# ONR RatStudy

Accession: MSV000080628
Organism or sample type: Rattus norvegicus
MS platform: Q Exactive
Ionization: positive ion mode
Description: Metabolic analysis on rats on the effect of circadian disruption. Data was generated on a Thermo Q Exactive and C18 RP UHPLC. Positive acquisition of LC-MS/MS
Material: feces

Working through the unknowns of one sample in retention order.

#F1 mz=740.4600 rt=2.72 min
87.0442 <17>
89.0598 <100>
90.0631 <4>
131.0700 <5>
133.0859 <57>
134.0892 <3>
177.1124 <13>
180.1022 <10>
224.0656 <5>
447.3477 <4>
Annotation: [M+NH4]+ of C32H66O17, probably HO-PEG16-OH, OCCOCCOCCOCCOCCOCCOCCOCCOCCOCCOCCOCCOCCOCCOCCOCCO. Class: Organooxygen compounds.
Candidates for C32H66O17 [M+NH4]+, with the chance of each: HO-PEG16-OH, OCCOCCOCCOCCOCCOCCOCCOCCOCCOCCOCCOCCOCCOCCOCCOCCO, p=83%; something else, p=17%
Assigned peaks: 87.0442 = C4H7O2+; 89.0598 = C4H9O2+; 131.0700 = C6H11O3+; 133.0859 = C6H13O3+; 177.1124 = C8H17O4+; 180.1022 = C10H14NO2+

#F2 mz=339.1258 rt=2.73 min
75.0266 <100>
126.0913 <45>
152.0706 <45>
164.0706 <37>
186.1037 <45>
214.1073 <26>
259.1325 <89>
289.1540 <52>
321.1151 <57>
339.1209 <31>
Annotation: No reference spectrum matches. No formula scored well. Precursor loses H2O to 321.1151.

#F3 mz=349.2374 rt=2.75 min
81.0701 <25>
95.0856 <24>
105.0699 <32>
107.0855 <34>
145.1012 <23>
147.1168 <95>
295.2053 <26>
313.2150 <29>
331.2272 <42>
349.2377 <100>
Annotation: [M+H]+ of C21H32O4; a weak lead is Alfadolone, CC12CC(=O)C3C(CCC4CC(O)CCC43C)C1CCC2C(=O)CO or something close to it.
Candidates for C21H32O4 [M+H]+, with the chance of each: Alfadolone, CC12CC(=O)C3C(CCC4CC(O)CCC43C)C1CCC2C(=O)CO, p=46%; CC(=O)C1(O)CCC2C3CCC4CC(O)CCC4(C)C3C(=O)CC21C, p=20%; CC(=O)C1CCC2C3CCC4CC(O)C(O)CC4(C)C3C(=O)CC12C, p=7%; something else, p=27%
Assigned peaks: 81.0701 = C6H9+; 95.0856 = C7H11+; 105.0699 = C8H9+; 107.0855 = C8H11+; 145.1012 = C11H13+; 147.1168 = C11H15+; 295.2053 = C21H27O+ loss of 3 H2O; 313.2150 = C21H29O2+ loss of 2 H2O; 331.2272 = C21H31O3+ loss of H2O; 349.2377 = C21H33O4+ (precursor)

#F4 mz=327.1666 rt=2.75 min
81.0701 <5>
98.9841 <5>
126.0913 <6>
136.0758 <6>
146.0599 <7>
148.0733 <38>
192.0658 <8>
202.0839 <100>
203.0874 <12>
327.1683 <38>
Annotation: Tentative composition C17H24N2NaO3+.
Assigned peaks: 81.0701 = C6H9+; 126.0913 = C7H12NO+; 136.0758 = C8H10NO+ loss of C9H14NNaO2; 146.0599 = C9H8NO+ loss of C8H16NNaO2; 148.0733 = C7H11NNaO+ loss of C10H13NO2; 192.0658 = C10H10NO3+ loss of C7H14NNa; 202.0839 = C10H13NNaO2+ loss of C7H11NO; 327.1683 = C17H24N2NaO3+ (precursor)

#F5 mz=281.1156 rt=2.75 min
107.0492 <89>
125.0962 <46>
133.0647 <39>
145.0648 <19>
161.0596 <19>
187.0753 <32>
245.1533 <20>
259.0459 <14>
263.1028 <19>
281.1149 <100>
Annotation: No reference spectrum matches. Formula candidates: C18H17O3+ 0.54; C13H18ClN4O+ 0.09. Under C18H17O3+: fragments: 187.0753 C12H11O2+, 161.0596 C10H9O2+, 145.0648 C10H9O+, 133.0647 C9H9O+, 107.0492 C7H7O+.

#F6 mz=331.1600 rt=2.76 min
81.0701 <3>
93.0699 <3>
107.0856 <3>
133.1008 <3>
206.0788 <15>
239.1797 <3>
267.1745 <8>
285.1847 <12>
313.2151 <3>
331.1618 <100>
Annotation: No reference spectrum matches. No formula scored well. Small ions: 107.0856 C8H11+, 93.0699 C7H9+, 81.0701 C6H9+.

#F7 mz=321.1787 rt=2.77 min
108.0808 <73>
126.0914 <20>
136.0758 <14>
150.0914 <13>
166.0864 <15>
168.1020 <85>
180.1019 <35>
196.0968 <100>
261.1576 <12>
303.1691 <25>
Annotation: Tentative composition C17H25N2O4+.
Assigned peaks: 108.0808 = C7H10N+; 126.0914 = C7H12NO+ loss of C10H13NO3; 136.0758 = C8H10NO+ loss of C9H15NO3; 150.0914 = C9H12NO+ loss of C8H13NO3; 166.0864 = C9H12NO2+ loss of C8H13NO2; 168.1020 = C9H14NO2+ loss of C8H11NO2; 180.1019 = C10H14NO2+ loss of C7H11NO2; 196.0968 = C10H14NO3+ loss of C7H11NO; 303.1691 = C17H23N2O3+ loss of H2O

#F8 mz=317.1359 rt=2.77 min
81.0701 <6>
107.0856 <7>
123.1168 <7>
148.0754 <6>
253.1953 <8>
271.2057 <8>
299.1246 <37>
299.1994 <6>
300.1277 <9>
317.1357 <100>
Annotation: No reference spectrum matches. Formula candidates: C13H21N2O7+ 0.15. Precursor loses H2O to 299.1246. Small ions: 123.1168 C9H15+, 107.0856 C8H11+, 81.0701 C6H9+.

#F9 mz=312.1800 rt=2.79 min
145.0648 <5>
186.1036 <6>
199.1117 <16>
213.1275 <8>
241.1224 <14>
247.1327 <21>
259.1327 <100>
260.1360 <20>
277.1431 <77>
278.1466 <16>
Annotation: Tentative composition C16H26NO5+.
Assigned peaks: 145.0648 = C10H9O+ loss of C6H17NO4; 199.1117 = C14H15O+ loss of C2H11NO4; 213.1275 = C15H17O+ loss of CH9NO4; 241.1224 = C16H17O2+ loss of H9NO3; 247.1327 = C15H19O3+ loss of CH7NO2; 259.1327 = C16H19O3+ loss of 2 H2O + NH3; 277.1431 = C16H21O4+ loss of H2O + NH3

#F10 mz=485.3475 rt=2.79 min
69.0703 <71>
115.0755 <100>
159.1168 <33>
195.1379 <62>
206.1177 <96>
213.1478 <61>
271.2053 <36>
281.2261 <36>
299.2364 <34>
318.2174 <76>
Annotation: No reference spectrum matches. No formula scored well. Small ions: 159.1168 C12H15+, 69.0703 C5H9+.

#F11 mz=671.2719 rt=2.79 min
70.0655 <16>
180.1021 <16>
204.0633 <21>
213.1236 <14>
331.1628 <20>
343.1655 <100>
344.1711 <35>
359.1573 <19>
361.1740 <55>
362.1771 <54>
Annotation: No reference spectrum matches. No formula scored well. Small ions: 70.0655 C4H8N+.

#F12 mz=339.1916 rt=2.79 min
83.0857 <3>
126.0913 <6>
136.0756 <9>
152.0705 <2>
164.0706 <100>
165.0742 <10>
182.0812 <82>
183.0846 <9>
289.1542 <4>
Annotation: Tentative composition C20H28NaO3+. This ion alone may not settle the call. Some main peaks are unassigned, so the spectrum may be mixed.

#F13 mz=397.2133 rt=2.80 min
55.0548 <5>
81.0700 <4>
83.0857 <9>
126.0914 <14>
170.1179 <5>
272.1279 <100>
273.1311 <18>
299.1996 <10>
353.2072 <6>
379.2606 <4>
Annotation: Tentative composition C23H29N2O4+.
Assigned peaks: 55.0548 = C4H7+; 83.0857 = C6H11+; 126.0914 = C7H12NO+; 170.1179 = C9H16NO2+; 272.1279 = C16H18NO3+ loss of C7H11NO; 299.1996 = C20H27O2+ loss of C3H2N2O2

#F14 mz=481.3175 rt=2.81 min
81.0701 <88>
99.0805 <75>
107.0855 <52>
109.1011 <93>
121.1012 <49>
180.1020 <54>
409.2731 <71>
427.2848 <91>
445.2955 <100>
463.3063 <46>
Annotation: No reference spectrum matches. Formula candidates: C28H41N4O3+ 0.25. Precursor loses H2O to 463.3063, 2 H2O to 445.2955, 3 H2O to 427.2848. Small ions: 109.1011 C8H13+, 107.0855 C8H11+, 81.0701 C6H9+.

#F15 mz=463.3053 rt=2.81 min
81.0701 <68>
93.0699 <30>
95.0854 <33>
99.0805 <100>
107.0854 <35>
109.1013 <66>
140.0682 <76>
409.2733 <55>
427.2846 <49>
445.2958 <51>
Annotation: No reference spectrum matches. Formula candidates: C28H39N4O2+ 0.19. Precursor loses H2O to 445.2958, 2 H2O to 427.2846, 3 H2O to 409.2733. Small ions: 109.1013 C8H13+, 107.0854 C8H11+, 95.0854 C7H11+, 93.0699 C7H9+, 81.0701 C6H9+.

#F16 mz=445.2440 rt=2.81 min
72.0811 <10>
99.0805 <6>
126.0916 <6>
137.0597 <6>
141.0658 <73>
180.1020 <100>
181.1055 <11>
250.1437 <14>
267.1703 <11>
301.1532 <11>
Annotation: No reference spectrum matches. Formula candidates: C23H33N4O5+ 0.13. Small ions: 72.0811 C4H10N+.

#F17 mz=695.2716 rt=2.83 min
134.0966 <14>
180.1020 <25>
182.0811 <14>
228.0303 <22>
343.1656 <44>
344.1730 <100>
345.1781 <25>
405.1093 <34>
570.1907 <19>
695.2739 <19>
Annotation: Tentative composition C37H43O13+. This ion alone may not settle the call. Some main peaks are unassigned, so the spectrum may be mixed.

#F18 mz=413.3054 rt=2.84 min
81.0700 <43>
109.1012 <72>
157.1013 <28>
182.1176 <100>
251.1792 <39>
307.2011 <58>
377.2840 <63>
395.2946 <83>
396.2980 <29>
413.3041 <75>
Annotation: C27H41O3+; most likely C27H44O5 as [M+H-2H2O]+. No structure assigned. Class: Steroids and steroid derivatives.
Assigned peaks: 81.0700 = C6H9+; 109.1012 = C8H13+; 157.1013 = C12H13+; 251.1792 = C19H23+ loss of C8H18O3; 377.2840 = C27H37O+ loss of 2 H2O; 395.2946 = C27H39O2+ loss of H2O; 413.3041 = C27H41O3+ (precursor)

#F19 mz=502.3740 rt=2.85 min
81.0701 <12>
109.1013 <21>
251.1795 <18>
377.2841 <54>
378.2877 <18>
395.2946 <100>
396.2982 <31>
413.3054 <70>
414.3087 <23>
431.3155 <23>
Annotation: C27H52NO7+; most likely C27H48O7 as [M+NH4]+. No structure assigned.

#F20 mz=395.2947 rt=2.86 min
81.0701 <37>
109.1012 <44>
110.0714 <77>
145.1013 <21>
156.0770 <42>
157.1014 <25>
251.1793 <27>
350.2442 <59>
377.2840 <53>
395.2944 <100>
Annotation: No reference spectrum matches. No formula scored well. Precursor loses H2O to 377.2840. Small ions: 157.1014 C12H13+, 145.1013 C11H13+, 109.1012 C8H13+, 81.0701 C6H9+.

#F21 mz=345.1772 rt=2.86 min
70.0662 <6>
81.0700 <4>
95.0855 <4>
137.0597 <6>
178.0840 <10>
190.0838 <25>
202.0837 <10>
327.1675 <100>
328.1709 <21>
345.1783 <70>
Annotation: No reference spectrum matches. Formula candidates: C14H25N4O6+ 0.40. Precursor loses H2O to 327.1675. Small ions: 70.0662 C4H8N+.

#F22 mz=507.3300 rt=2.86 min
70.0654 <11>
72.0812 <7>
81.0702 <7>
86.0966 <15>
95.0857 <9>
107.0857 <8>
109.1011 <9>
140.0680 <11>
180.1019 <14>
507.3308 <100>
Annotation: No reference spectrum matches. No formula scored well. Small ions: 109.1011 C8H13+, 107.0857 C8H11+, 95.0857 C7H11+, 86.0966 C5H12N+, 81.0702 C6H9+, 72.0812 C4H10N+, 70.0654 C4H8N+.

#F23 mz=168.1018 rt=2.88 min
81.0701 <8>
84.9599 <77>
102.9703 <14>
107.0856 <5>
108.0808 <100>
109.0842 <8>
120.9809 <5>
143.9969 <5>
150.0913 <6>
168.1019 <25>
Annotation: Tentative composition C9H14NO2+.
Assigned peaks: 81.0701 = C6H9+ loss of C3H5NO2; 107.0856 = C8H11+ loss of CH3NO2; 108.0808 = C7H10N+ loss of C2H4O2; 150.0913 = C9H12NO+ loss of H2O; 168.1019 = C9H14NO2+ (precursor)

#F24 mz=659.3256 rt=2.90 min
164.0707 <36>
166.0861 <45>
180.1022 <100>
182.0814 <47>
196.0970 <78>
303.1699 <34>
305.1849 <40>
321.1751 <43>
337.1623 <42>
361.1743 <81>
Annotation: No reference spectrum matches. No formula scored well.

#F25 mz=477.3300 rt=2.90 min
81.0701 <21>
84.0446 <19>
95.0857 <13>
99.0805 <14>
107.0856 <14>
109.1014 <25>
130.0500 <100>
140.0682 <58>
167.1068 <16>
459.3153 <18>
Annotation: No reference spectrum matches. No formula scored well. Small ions: 130.0500 C5H8NO3+, 109.1014 C8H13+, 107.0856 C8H11+, 95.0857 C7H11+, 84.0446 C4H6NO+, 81.0701 C6H9+.

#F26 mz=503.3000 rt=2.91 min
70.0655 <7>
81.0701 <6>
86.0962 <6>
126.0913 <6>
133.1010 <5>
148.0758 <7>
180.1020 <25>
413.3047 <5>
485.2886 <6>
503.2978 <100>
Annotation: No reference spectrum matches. No formula scored well. Precursor loses H2O to 485.2886. Small ions: 133.1010 C10H13+, 86.0962 C5H12N+, 81.0701 C6H9+, 70.0655 C4H8N+.

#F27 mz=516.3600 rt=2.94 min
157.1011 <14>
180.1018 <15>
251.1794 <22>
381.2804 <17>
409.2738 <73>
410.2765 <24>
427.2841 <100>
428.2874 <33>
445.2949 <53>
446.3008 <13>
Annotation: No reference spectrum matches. No formula scored well. Small ions: 157.1011 C12H13+.

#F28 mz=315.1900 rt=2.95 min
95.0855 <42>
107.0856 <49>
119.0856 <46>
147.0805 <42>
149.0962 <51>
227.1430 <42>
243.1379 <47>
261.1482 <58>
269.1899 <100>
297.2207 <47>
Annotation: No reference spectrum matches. No formula scored well. Small ions: 119.0856 C9H11+, 107.0856 C8H11+, 95.0855 C7H11+.

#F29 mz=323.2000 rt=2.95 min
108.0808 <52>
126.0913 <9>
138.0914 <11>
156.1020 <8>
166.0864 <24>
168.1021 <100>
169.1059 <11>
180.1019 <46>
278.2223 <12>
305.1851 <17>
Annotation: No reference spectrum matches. No formula scored well. Small ions: 108.0808 C7H10N+.

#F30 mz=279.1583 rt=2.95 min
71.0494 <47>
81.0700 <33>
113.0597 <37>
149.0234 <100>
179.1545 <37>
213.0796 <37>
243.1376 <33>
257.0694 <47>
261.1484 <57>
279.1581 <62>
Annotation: C16H23O4+; most likely C16H22O4 as [M+H]+. No structure assigned.
Assigned peaks: 71.0494 = C4H7O+; 81.0700 = C6H9+ loss of C10H14O4; 113.0597 = C6H9O2+ loss of C10H14O2; 149.0234 = C8H5O3+ loss of C8H18O; 243.1376 = C16H19O2+ loss of 2 H2O; 261.1484 = C16H21O3+ loss of H2O; 279.1581 = C16H23O4+ (precursor)

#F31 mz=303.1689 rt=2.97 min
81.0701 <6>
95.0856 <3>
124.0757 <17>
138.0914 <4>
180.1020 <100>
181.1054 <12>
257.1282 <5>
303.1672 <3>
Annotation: Tentative composition C17H23N2O3+.
Assigned peaks: 81.0701 = C6H9+; 124.0757 = C7H10NO+ loss of C10H13NO2; 180.1020 = C10H14NO2+ loss of C7H9NO; 257.1282 = C15H17N2O2+ loss of C2H6O; 303.1672 = C17H23N2O3+ (precursor)

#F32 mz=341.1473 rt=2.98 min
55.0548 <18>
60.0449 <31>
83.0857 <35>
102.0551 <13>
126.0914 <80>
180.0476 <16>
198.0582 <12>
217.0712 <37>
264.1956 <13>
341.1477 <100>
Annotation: C17H22N2NaO4+; most likely C17H22N2O4 as [M+Na]+. No structure assigned. This ion alone may not settle the call.
Assigned peaks: 55.0548 = C4H7+; 60.0449 = C2H6NO+; 83.0857 = C6H11+; 102.0551 = C4H8NO2+; 126.0914 = C7H12NO+; 217.0712 = C10H12NNaO3+•; 341.1477 = C17H22N2NaO4+ (precursor)

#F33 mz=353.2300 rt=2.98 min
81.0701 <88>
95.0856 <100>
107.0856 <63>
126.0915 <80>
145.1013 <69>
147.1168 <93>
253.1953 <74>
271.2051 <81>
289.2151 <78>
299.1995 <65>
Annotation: C20H33O5+; most likely C20H32O5 as [M+H]+. No structure assigned.
Assigned peaks: 81.0701 = C6H9+; 95.0856 = C7H11+; 107.0856 = C8H11+; 145.1013 = C11H13+; 147.1168 = C11H15+; 253.1953 = C19H25+ loss of CH8O5; 271.2051 = C19H27O+ loss of CH6O4; 289.2151 = C19H29O2+ loss of CH2O2 + H2O; 299.1995 = C20H27O2+ loss of 3 H2O

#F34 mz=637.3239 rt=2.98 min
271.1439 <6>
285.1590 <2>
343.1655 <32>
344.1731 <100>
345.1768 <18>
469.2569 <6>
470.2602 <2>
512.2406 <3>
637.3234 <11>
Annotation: C34H45N4O8+; most likely C17H22N2O4 as [2M+H]+. No structure assigned. This ion alone may not settle the call.
Assigned peaks: 271.1439 = C16H19N2O2+; 343.1655 = C19H23N2O4+; 344.1731 = C19H24N2O4+•; 637.3234 = C34H45N4O8+ (precursor)
